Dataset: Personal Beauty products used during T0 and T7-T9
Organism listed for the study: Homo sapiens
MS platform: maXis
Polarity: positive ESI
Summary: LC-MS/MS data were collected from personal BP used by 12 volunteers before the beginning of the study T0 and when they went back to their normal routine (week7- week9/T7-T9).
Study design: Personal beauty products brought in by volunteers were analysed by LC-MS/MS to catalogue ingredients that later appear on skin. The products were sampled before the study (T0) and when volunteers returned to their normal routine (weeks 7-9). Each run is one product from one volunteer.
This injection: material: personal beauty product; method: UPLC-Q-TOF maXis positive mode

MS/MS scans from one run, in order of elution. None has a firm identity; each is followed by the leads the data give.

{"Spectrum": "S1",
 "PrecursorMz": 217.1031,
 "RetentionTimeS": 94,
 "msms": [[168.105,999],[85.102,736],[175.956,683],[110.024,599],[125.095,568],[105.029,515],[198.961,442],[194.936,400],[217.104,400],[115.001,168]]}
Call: No confident formula. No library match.

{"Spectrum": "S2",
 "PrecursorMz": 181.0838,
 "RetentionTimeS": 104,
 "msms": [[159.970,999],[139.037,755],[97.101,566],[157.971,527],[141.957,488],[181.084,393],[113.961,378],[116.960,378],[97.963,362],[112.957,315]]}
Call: Neutral losses: C3H6 to 139.037. Small ions: 97.101 C7H13+. No confident formula. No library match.

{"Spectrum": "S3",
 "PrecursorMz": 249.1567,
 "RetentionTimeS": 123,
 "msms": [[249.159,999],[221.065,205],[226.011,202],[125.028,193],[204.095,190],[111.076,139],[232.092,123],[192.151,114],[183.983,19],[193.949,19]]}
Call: Best ion formula, uncertain: C12H22N2NaO2+. This ion alone may not settle the call. Much of the strong signal is not assigned to this ion.

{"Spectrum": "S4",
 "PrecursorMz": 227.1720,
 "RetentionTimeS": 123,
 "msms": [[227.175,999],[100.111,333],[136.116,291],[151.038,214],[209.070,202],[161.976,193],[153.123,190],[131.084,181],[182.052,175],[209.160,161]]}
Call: Neutral losses: H2O to 209.160. Small ions: 100.111 C6H14N+. No confident formula. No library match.

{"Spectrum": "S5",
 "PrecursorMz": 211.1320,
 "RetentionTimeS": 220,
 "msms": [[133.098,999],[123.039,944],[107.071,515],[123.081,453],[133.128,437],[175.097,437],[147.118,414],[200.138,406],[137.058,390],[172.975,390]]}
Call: Small ions: 123.081 C8H11O+. No confident formula. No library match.

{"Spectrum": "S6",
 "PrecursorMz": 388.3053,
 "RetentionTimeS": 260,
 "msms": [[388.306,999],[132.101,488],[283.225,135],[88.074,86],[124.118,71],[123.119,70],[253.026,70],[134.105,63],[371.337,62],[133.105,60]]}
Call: Small ions: 88.074 C4H10NO+. Ranked ion formulas (unconfirmed): C21H42NO5+ 0.19. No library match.

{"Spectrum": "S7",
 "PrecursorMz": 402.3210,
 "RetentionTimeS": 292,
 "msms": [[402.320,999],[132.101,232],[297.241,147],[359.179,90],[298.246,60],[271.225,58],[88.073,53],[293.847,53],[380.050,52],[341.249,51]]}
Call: Best ion formula, uncertain: C22H44NO5+.

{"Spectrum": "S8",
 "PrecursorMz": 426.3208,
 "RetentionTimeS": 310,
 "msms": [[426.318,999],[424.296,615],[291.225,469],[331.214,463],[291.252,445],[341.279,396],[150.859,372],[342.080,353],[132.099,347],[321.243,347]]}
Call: No confident formula. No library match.

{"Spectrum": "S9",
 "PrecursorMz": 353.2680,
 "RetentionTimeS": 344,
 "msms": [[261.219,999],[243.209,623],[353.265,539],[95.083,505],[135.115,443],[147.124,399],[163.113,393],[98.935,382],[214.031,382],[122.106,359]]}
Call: Best ion formula, uncertain: C21H37O4+. Much of the strong signal is not assigned to this ion.

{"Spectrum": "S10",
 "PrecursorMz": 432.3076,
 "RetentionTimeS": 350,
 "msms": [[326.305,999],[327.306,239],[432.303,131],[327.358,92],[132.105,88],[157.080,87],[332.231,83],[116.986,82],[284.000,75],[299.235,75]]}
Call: Best ion formula, uncertain: C24H43NNaO4+. This ion alone may not settle the call. Estimated probability 0.77.

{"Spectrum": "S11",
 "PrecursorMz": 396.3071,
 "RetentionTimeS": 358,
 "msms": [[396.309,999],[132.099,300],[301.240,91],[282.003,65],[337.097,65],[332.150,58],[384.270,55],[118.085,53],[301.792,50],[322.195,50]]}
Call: Best ion formula, uncertain: C21H43NNaO4+. This ion alone may not settle the call.

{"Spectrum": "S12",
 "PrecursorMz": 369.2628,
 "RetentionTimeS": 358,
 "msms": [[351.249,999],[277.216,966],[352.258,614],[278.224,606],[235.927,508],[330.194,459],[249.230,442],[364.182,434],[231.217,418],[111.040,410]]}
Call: Neutral losses: H2O to 351.249. Best ion formula, uncertain: C21H37O5+. Much of the strong signal is not assigned to this ion.

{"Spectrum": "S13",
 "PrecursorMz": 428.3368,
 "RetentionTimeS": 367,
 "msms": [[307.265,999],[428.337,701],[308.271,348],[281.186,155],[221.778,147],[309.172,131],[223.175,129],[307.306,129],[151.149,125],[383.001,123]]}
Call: Best ion formula, uncertain: C24H46NO5+.

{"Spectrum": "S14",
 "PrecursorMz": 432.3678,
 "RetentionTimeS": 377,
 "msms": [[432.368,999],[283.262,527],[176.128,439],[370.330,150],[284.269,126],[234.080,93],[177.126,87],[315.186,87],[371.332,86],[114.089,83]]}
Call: Ranked ion formulas (unconfirmed): C24H50NO5+ 0.57. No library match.

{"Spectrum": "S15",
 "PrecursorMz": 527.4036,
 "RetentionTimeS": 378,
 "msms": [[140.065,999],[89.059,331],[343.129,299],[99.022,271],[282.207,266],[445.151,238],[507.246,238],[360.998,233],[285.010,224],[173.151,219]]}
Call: Small ions: 89.059 C4H9O2+. Often a marker: 89.059 (polyethylene glycol unit); isomers are possible. No confident formula. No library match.
